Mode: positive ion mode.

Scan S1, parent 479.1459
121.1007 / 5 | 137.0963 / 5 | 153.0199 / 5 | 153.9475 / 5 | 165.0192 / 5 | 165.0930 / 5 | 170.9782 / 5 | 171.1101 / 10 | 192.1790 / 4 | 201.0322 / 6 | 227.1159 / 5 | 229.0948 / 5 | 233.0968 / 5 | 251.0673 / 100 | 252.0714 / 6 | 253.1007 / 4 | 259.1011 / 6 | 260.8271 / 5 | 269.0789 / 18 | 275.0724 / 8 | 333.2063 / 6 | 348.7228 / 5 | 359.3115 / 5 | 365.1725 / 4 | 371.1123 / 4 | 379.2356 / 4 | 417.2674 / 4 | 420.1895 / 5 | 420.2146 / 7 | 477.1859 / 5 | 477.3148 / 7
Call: The ion is C28H24NaO6+. This scan alone may not settle the call. Confidence 0.96. Retention time: 462 s.
Peaks:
- m/z 121.1007 C9H13+
- m/z 137.0963 C9H13O+
- m/z 233.0968 C17H13O+
- m/z 251.0673 C14H12NaO3+
- m/z 253.1007 C20H13+

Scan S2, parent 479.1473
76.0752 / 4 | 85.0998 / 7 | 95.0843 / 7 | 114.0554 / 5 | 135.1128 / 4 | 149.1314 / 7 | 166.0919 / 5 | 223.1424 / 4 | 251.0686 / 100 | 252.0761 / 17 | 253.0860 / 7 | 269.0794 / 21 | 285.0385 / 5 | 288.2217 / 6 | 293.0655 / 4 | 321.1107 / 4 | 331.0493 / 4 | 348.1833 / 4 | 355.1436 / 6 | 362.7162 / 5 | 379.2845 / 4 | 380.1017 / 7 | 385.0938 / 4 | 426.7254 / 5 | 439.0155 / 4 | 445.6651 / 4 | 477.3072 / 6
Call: Best ion formula, uncertain: C28H24NaO6+. This scan alone may not settle the call. Confidence 0.84. Retention time: 463 s.
Peaks:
- m/z 85.0998 C6H13+
- m/z 95.0843 C7H11+
- m/z 253.0860 C16H13O3+
- m/z 269.0794 C16H13O4+
- m/z 285.0385 C15H9O6+

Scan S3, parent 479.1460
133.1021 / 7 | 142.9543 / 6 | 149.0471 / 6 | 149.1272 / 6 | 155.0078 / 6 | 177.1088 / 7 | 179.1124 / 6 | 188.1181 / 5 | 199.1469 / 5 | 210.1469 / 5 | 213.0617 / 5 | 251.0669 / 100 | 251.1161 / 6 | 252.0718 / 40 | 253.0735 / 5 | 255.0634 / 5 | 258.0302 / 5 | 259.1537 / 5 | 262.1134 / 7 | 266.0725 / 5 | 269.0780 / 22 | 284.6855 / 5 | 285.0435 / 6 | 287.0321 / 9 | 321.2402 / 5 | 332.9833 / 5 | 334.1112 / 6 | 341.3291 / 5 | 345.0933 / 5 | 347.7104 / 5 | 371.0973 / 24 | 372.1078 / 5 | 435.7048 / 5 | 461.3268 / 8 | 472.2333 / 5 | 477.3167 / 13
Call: Best ion formula, uncertain: C28H24NaO6+. This scan alone may not settle the call. Confidence 0.66. Retention time: 464 s.
Peaks:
- m/z 251.0669 C14H12NaO3+

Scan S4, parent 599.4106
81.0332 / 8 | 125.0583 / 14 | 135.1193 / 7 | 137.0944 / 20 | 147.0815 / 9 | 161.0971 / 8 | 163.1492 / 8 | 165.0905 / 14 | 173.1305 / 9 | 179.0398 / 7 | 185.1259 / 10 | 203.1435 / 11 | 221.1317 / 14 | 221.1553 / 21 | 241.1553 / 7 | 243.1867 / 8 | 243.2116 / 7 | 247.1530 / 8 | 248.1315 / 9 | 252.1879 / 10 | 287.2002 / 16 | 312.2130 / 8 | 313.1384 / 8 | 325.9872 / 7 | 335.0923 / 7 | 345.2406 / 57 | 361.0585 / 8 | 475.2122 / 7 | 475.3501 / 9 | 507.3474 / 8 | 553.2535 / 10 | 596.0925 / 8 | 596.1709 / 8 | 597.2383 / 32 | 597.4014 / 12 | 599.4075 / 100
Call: Best ion formula, uncertain: C40H55O4+. This scan alone may not settle the call. Retention time: 466 s.

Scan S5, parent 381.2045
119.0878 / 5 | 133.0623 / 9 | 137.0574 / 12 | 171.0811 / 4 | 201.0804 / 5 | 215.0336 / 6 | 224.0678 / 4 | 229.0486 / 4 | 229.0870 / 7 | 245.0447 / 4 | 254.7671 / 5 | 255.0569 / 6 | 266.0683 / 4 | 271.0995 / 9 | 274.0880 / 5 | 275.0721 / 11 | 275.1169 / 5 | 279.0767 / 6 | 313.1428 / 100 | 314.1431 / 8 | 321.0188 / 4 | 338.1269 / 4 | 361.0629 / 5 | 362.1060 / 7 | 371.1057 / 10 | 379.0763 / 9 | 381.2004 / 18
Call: Best ion formula, uncertain: C22H30NaO4+. This scan alone may not settle the call. Retention time: 467 s.

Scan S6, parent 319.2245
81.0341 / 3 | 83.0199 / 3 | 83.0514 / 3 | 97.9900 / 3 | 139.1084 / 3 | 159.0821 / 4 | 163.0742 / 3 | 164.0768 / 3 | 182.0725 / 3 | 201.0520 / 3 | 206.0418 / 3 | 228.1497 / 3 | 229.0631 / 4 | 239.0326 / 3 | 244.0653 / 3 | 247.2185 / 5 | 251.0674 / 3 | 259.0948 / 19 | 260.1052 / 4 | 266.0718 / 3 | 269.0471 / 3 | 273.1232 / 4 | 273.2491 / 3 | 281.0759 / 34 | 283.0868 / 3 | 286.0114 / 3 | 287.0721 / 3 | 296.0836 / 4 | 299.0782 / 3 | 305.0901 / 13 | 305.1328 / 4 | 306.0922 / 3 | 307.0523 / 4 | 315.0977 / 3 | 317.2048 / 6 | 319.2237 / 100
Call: The ion is C18H32NaO3+. This ion alone may not settle the call. Retention time: 468 s.

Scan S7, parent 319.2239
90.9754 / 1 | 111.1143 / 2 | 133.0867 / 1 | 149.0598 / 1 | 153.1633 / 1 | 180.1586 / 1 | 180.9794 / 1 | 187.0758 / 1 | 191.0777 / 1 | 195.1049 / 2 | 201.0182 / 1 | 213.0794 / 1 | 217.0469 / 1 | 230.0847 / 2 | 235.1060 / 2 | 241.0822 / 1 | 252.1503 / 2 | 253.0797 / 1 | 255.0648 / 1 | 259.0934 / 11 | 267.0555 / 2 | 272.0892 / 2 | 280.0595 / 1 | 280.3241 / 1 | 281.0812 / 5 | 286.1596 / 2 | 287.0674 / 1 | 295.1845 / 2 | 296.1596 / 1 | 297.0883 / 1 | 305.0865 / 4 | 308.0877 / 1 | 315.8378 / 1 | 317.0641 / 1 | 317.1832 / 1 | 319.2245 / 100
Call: The ion is C18H32NaO3+. This ion alone may not settle the call. Retention time: 469 s.

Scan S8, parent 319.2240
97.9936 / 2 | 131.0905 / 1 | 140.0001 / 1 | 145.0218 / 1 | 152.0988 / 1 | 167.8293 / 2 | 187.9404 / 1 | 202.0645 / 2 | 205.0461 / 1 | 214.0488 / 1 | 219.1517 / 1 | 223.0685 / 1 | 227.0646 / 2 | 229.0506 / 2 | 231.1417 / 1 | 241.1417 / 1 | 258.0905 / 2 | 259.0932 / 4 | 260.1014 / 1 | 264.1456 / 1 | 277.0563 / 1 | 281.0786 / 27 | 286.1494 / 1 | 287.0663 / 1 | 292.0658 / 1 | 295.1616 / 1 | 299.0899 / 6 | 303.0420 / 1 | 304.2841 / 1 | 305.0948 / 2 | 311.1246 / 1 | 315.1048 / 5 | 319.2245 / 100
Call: The ion is C18H32NaO3+. This ion alone may not settle the call. Retention time: 470 s.

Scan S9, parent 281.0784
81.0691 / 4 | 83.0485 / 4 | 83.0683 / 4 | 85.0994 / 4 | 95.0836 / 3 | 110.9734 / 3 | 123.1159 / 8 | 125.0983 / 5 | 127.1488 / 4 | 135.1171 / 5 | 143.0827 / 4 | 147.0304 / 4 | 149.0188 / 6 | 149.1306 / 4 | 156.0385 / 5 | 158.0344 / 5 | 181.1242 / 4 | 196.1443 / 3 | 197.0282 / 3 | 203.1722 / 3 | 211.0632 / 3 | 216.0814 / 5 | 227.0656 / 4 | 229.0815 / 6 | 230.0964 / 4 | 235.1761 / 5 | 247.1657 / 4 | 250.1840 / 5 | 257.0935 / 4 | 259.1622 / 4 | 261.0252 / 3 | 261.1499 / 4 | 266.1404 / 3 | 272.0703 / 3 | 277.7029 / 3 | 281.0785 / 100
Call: Best ion formula, uncertain: C15H14NaO4+. Retention time: 471 s.

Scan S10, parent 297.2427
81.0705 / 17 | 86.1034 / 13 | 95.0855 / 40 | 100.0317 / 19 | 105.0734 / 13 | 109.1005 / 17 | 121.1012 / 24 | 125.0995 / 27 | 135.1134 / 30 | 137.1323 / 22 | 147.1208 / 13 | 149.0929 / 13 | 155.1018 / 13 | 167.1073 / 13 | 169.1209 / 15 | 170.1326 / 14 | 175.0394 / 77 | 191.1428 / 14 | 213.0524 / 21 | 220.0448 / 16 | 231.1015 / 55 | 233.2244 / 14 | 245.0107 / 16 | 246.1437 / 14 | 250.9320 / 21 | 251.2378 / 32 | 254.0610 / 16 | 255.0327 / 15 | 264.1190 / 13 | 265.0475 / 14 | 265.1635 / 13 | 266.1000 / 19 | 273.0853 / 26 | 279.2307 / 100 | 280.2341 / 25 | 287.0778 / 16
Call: The ion is C18H33O3+. Some main peaks are unassigned, so the spectrum may be mixed. Retention time: 472 s.

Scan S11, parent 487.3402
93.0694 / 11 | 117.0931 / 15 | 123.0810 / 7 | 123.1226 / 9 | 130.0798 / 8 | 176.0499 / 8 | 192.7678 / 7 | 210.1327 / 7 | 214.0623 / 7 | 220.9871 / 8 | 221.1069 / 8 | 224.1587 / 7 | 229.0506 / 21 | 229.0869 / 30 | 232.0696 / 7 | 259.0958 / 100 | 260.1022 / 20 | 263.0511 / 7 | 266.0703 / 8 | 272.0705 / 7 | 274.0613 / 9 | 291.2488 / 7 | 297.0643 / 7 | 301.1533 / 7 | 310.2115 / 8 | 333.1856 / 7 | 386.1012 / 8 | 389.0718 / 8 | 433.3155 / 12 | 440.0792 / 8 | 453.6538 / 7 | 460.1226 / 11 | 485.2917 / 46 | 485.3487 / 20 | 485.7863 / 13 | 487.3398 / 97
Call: Best ion formula, uncertain: C30H47O5+. Retention time: 473 s.

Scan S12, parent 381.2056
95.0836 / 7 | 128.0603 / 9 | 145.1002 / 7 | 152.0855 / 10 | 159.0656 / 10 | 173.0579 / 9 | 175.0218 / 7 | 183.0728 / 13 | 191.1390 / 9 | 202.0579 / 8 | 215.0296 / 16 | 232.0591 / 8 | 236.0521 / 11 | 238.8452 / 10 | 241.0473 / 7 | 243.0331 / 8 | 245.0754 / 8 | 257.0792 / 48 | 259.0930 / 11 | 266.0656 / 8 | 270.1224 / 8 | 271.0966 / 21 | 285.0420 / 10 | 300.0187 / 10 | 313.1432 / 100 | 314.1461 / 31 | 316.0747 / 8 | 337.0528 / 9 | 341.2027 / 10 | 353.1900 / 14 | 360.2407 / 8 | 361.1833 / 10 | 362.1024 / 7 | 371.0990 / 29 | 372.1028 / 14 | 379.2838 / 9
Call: Best ion formula, uncertain: C24H29O4+. Confidence 0.60. Retention time: 473 s.
Peaks:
- m/z 145.1002 C11H13+
- m/z 159.0656 C7H11O4+
- m/z 173.0579 C11H9O2+
- m/z 241.0473 C14H9O4+
- m/z 257.0792 C15H13O4+
- m/z 271.0966 C16H15O4+
- m/z 313.1432 C19H21O4+

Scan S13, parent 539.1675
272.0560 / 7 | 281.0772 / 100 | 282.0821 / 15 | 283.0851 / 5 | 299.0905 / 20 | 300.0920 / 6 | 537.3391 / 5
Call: The ion is C30H28NaO8+. This scan alone may not settle the call. Confidence 0.97. Retention time: 474 s.
Peaks:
- m/z 281.0772 C15H14NaO4+
- m/z 299.0905 C17H15O5+

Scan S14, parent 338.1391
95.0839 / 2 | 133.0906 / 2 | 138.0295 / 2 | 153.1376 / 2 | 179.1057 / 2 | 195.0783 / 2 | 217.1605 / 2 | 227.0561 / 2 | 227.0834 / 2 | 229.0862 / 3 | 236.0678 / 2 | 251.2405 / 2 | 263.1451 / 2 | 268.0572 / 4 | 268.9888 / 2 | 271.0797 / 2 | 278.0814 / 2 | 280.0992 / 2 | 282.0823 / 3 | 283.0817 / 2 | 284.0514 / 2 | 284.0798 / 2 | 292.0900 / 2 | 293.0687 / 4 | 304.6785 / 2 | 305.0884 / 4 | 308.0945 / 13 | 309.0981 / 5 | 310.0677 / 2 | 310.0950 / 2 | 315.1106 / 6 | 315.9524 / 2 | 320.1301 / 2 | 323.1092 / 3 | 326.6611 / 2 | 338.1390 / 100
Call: The ion is C20H20NO4+. Retention time: 474 s.

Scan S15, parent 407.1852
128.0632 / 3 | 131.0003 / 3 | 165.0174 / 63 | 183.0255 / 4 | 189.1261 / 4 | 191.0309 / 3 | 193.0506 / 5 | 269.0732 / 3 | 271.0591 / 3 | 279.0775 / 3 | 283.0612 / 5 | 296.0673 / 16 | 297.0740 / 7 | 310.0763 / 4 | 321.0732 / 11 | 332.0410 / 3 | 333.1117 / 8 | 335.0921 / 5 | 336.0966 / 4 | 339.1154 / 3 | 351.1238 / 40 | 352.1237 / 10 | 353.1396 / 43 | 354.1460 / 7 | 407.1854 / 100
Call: Best ion formula, uncertain: C25H27O5+. This scan alone may not settle the call. Confidence 0.81. Retention time: 475 s.
Peaks:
- m/z 165.0174 C8H5O4+
- m/z 189.1261 C13H17O+
- m/z 271.0591 C15H11O5+
- m/z 296.0673 C17H12O5+•
- m/z 297.0740 C17H13O5+
- m/z 321.0732 C19H13O5+
- m/z 333.1117 C21H17O4+
- m/z 335.0921 C20H15O5+
- m/z 354.1460 C21H22O5+•
- m/z 407.1854 C25H27O5+ (precursor)

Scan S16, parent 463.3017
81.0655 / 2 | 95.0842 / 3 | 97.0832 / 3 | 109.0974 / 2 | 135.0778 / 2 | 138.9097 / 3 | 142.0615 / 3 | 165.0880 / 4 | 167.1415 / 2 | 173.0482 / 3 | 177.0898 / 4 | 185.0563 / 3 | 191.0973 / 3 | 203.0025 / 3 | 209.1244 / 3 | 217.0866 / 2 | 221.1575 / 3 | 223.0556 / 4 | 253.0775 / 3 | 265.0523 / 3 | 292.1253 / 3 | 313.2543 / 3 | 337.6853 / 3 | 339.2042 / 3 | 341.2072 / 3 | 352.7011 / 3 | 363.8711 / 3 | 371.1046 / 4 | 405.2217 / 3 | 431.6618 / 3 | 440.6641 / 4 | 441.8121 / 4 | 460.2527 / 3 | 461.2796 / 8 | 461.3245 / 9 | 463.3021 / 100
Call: Best ion formula, uncertain: C25H44NaO6+. This scan alone may not settle the call. Retention time: 475 s.

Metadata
Organism or sample type: Citrus sinensis
Mass spectrometer: maXis 4G
Preparation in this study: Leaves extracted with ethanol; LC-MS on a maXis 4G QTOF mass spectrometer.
Sample metadata: extract: ethanol; method: maXis 4G LC-MS; material: leaf
Title: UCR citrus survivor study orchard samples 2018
